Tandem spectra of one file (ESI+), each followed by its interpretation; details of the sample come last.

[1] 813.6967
> '237.111' '8' "C13H17O4+"
> '277.134' '9'
> '295.151' '10'
> '305.245' '28'
> '489.389' '31'
> '531.438' '161' "C34H59O4+"
> '532.443' '40'
> '533.446' '15'
> '587.499' '150' "C38H67O4+"
> '588.507' '47'
> '601.508' '12'
> '810.567' '13'
> '811.692' '20'
> '813.696' '999'
Best ion formula, uncertain: C52H93O6+. Retention 8.6 min.

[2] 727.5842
> '163.073' '9' "C8H12NaO2+"
> '181.083' '17' "C8H14NaO3+"
> '195.100' '13' "C11H15O3+"
> '303.229' '45' "C18H32NaO2+"
> '329.155' '10'
> '341.149' '9'
> '423.243' '9'
> '428.394' '14'
> '433.321' '12'
> '447.342' '16' "C26H48NaO4+"
> '487.375' '231'
> '488.380' '65'
> '543.436' '211' "C33H60NaO4+"
> '544.441' '107'
> '545.445' '22'
> '546.448' '10'
> '725.557' '10'
> '725.605' '25'
> '727.584' '999' "C44H80NaO6+ precursor"
Best ion formula, uncertain: C44H80NaO6+. Retention 8.7 min.

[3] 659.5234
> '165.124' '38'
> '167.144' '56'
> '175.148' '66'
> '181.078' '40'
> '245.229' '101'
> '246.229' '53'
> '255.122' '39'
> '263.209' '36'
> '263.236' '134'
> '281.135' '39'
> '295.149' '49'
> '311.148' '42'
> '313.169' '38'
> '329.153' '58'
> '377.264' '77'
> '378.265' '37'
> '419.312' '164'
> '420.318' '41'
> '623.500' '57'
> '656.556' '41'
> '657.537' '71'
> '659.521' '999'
Best ion formula, uncertain: C41H71O6+. This scan alone may not settle the call. Retention 8.8 min.

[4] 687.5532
> '419.312' '17' "C24H44NaO4+"
> '420.318' '7'
> '433.327' '17' "C25H46NaO4+"
> '447.342' '35' "C26H48NaO4+"
> '448.347' '10'
> '475.377' '10' "C30H51O4+"
> '503.408' '18' "C32H55O4+"
> '504.413' '6'
> '517.422' '49'
> '518.431' '14' "C33H58O4+•"
> '531.435' '12' "C32H60NaO4+"
> '532.444' '5'
> '685.594' '6'
> '687.553' '999' "C41H76NaO6+ precursor"
Best ion formula, uncertain: C41H76NaO6+. Retention 8.8 min.

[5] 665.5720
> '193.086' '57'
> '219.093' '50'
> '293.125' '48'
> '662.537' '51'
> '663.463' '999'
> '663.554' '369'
Best ion formula, uncertain: C41H77O6+. This scan alone may not settle the call. Some main peaks are unassigned, so the spectrum may be mixed. Retention 8.9 min.

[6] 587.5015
> '263.198' '31' "C15H28NaO2+"
> '347.292' '124' "C23H39O2+"
> '348.297' '36'
> '545.452' '29' "C33H62NaO4+ (C3H6 lost)"
> '546.458' '11'
> '585.485' '8'
> '587.502' '999' "C36H68NaO4+ precursor"
[M+Na]+ of C36H68O4; a weak lead is 9-[(Z)-pentadec-9-enoyl]oxyhenicosanoic acid, CCCCCC=CCCCCCCCC(=O)OC(CCCCCCCCCCCC)CCCCCCCC(=O)O or something close to it. Retention 8.9 min.
Ranked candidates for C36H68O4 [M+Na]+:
9-[(Z)-pentadec-9-enoyl]oxyhenicosanoic acid, CCCCCC=CCCCCCCCC(=O)OC(CCCCCCCCCCCC)CCCCCCCC(=O)O, p=18%
CCCCC=CCCCCCCCCC(=O)OC(CCCCCCCCCCCCCCCCCCC)C(=O)O (in silico), p=3%
other, p=79%

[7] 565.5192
> '149.132' '405' "C11H17+"
> '151.149' '81'
> '153.126' '322' "C10H17O+"
> '157.120' '93'
> '163.147' '330' "C12H19+"
> '167.143' '241'
> '171.137' '140' "C10H19O2+"
> '177.162' '205' "C13H21+"
> '181.158' '239' "C12H21O+"
> '185.153' '132' "C11H21O2+"
> '191.179' '231' "C14H23+"
> '195.174' '150' "C13H23O+"
> '199.167' '86'
> '205.195' '189' "C15H25+"
> '209.189' '165' "C14H25O+"
> '213.185' '96' "C13H25O2+"
> '223.205' '113' "C15H27O+"
> '247.242' '916' "C18H31+"
> '248.246' '169'
> '265.253' '999'
> '266.256' '245'
> '283.263' '400'
Ion formula C36H69O4+; adduct and structure open. Class: Fatty Acyls. Retention 8.9 min.

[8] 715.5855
> '377.261' '5'
> '405.299' '5'
> '473.357' '20'
> '474.362' '8'
> '475.375' '29'
> '476.375' '10'
> '503.408' '159' "C32H55O4+"
> '504.410' '43'
> '505.410' '9'
> '517.424' '130' "C33H57O4+"
> '518.427' '47'
> '519.424' '7'
> '545.454' '24' "C35H61O4+"
> '546.457' '9'
> '713.569' '67'
> '715.586' '999' "C45H79O6+ precursor"
Best ion formula, uncertain: C45H79O6+. Retention 8.9 min.

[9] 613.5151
> '193.084' '16'
> '237.108' '19'
> '311.151' '17'
> '345.274' '180' "C21H38NaO2+"
> '346.275' '22'
> '367.172' '20'
> '369.189' '16'
> '571.468' '36' "C35H64NaO4+ (C3H6 lost)"
> '611.314' '18'
> '611.500' '49'
> '613.517' '999' "C38H70NaO4+ precursor"
[M+Na]+ of C38H70O4; a weak lead is 7-[(9Z,12Z)-octadeca-9,12-dienoyl]oxyicosanoic acid, CCCCCC=CCC=CCCCCCCCC(=O)OC(CCCCCCCCCCCCC)CCCCCC(=O)O or something close to it. Class: Fatty Acyls. Another ion of the same compound would help confirm this. Retention 9.2 min.

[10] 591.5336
> '147.116' '305' "C11H15+"
> '148.119' '120'
> '149.133' '221'
> '151.110' '214' "C10H15O+"
> '161.133' '225' "C12H17+"
> '163.146' '186'
> '165.126' '237' "C11H17O+"
> '165.164' '136'
> '175.147' '245' "C13H19+"
> '179.143' '165' "C12H19O+"
> '179.179' '149' "C13H23+"
> '189.161' '112'
> '193.157' '146' "C13H21O+"
> '203.181' '114'
> '207.174' '165' "C14H23O+"
> '221.225' '117' "C16H29+"
> '245.226' '970' "C18H29+"
> '246.229' '157'
> '263.238' '815'
> '264.244' '104'
> '281.246' '112' "C18H33O2+"
> '589.424' '999'
Best ion formula, uncertain: C38H71O4+. This scan alone may not settle the call. Retention 9.2 min.

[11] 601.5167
> '209.083' '6'
> '263.197' '31' "C15H28NaO2+"
> '295.152' '11'
> '361.308' '124' "C24H41O2+"
> '362.310' '41'
> '363.313' '5'
> '601.517' '999' "C37H70NaO4+ precursor"
[M+Na]+ of C37H70O4; a weak lead is 9-[(Z)-octadec-9-enoyl]oxynonadecanoic acid, CCCCCCCCC=CCCCCCCCC(=O)OC(CCCCCCCCCC)CCCCCCCC(=O)O or something close to it. Class: Fatty Acyls. Another ion of the same compound would help confirm this. Retention 9.3 min.

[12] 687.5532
> '263.198' '7'
> '419.313' '29'
> '433.328' '15' "C25H46NaO4+"
> '434.330' '6'
> '447.346' '184' "C28H47O4+"
> '448.351' '52'
> '449.352' '10'
> '461.361' '31' "C29H49O4+"
> '462.372' '6'
> '475.377' '19' "C30H51O4+"
> '476.383' '7'
> '685.429' '10'
> '687.554' '999' "C41H76NaO6+ precursor"
Best ion formula, uncertain: C41H76NaO6+. Another ion of the same compound would help confirm this. Retention 9.3 min.

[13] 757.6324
> '181.081' '18'
> '237.109' '12'
> '249.184' '14' "C16H25O2+"
> '263.188' '12'
> '265.147' '17'
> '433.329' '19' "C27H45O4+"
> '447.345' '48' "C28H47O4+"
> '461.354' '11'
> '503.411' '25'
> '517.418' '13'
> '519.392' '33'
> '520.409' '15' "C32H56O5+•"
> '531.439' '127' "C34H59O4+"
> '532.443' '33'
> '755.627' '19'
> '757.633' '999'
Best ion formula, uncertain: C48H85O6+. Retention 9.3 min.

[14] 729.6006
> '405.297' '12'
> '419.313' '10' "C26H43O4+"
> '433.327' '11' "C25H46NaO4+"
> '487.375' '85' "C29H52NaO4+"
> '488.379' '30'
> '489.391' '56' "C31H53O4+"
> '490.397' '16'
> '517.422' '250'
> '518.425' '95'
> '519.430' '23'
> '543.436' '11' "C33H60NaO4+"
> '545.455' '40' "C35H61O4+"
> '546.457' '19'
> '727.584' '203'
> '729.601' '999' "C44H82NaO6+ precursor"
Ion C44H82NaO6+, likely [M+Na]+ of C44H82O6; structure open. Class: Glycerolipids. This scan alone may not settle the call. Retention 9.3 min.

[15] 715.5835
> '181.120' '5' "C9H18NaO2+"
> '377.264' '11' "C21H38NaO4+"
> '419.320' '8'
> '475.373' '32' "C28H52NaO4+"
> '476.374' '12'
> '503.405' '22' "C30H56NaO4+"
> '504.414' '8'
> '517.422' '18'
> '518.430' '7'
> '715.583' '999' "C43H80NaO6+ precursor"
Ion C43H80NaO6+, likely [M+Na]+ of C43H80O6; structure open. Retention 9.5 min.

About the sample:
Mass spectrometer: maXis
Method: LC-MS/MS, maXis Q-ToF, positive mode
Run type: standard
Material: synthetic acyl ester mixture with fatty acid C15:1
Study: Synthetic mixtures of acyl esters
Keywords: acyl esters, lipid
Repository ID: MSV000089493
